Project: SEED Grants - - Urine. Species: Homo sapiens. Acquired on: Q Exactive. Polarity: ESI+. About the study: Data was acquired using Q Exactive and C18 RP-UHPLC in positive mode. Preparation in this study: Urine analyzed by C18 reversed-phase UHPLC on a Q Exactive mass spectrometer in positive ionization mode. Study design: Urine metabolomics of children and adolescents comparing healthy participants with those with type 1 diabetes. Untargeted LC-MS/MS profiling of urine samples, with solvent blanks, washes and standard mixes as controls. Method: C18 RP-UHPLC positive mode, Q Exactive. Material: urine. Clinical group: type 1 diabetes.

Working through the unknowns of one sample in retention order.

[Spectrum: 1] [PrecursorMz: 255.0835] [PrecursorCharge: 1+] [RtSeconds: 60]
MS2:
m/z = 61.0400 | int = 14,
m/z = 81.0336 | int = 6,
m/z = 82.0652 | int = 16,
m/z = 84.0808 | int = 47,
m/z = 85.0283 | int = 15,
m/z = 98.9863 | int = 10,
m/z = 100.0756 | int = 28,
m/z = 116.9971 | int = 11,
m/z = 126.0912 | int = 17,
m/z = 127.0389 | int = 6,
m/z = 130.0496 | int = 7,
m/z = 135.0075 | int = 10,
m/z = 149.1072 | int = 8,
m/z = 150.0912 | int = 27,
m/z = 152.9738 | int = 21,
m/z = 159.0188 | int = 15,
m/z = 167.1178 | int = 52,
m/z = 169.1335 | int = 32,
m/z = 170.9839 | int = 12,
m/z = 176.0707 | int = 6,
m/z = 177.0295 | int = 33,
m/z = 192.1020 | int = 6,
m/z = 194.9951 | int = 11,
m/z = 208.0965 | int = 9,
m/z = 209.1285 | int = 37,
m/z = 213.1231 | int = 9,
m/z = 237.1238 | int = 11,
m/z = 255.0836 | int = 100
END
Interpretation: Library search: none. No confident formula. By mass alone: 150.0912 C9H12NO+, 130.0496 C5H8NO3+, 127.0389 C6H7O3+, 100.0756 C5H10NO+, 85.0283 C4H5O2+, 84.0808 C5H10N+, 82.0652 C5H8N+, 81.0336 C5H5O+. Commonly read as 84.0808 (lysine or pipecolate immonium), though other structures fit.

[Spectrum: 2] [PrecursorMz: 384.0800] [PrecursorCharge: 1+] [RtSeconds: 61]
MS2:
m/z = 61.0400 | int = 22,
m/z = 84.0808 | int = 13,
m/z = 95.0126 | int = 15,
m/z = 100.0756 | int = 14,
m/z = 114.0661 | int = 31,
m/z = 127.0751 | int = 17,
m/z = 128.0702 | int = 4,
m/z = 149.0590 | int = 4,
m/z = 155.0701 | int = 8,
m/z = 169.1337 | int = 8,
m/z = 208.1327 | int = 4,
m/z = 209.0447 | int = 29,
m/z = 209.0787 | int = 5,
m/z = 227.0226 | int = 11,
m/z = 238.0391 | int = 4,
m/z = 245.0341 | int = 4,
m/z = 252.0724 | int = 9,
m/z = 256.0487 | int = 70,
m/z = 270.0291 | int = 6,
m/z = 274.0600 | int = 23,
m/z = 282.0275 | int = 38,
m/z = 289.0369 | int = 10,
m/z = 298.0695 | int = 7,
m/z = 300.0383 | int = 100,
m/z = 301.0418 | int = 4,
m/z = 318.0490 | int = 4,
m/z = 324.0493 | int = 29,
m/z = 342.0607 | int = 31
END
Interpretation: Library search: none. No confident formula. By mass alone: 169.1337 C9H17N2O+, 155.0701 C8H11O3+, 114.0661 C4H8N3O+, 100.0756 C5H10NO+, 95.0126 C5H3O2+, 84.0808 C5H10N+.

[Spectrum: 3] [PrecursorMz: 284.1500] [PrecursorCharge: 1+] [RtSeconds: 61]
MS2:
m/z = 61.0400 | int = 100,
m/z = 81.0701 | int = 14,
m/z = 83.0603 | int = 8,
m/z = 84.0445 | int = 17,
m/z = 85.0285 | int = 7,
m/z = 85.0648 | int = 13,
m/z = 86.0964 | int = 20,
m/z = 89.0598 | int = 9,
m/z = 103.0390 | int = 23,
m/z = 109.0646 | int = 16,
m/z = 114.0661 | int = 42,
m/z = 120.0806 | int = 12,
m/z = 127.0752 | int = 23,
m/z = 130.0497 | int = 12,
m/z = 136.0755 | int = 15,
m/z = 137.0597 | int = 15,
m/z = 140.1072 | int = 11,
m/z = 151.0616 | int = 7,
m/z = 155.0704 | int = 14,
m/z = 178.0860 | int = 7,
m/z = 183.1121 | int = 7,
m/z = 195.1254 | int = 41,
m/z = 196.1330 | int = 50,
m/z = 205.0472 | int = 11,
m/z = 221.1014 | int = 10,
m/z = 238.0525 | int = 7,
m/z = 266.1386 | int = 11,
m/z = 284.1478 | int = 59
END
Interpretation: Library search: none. No confident formula. Mass differences fit H2O to 266.1386, C8H13NO5 to 81.0701. By mass alone: 155.0704 C8H11O3+, 140.1072 C8H14NO+, 130.0497 C5H8NO3+, 120.0806 C8H10N+, 114.0661 C4H8N3O+, 103.0390 C4H7O3+, 89.0598 C4H9O2+, 86.0964 C5H12N+, 85.0648 C5H9O+, 85.0285 C4H5O2+, 84.0445 C4H6NO+, 83.0603 C4H7N2+, 81.0701 C6H9+. Commonly read as 86.0964 (leucine or isoleucine immonium), 84.0445 (glutamate or glutamine fragment), though other structures fit.
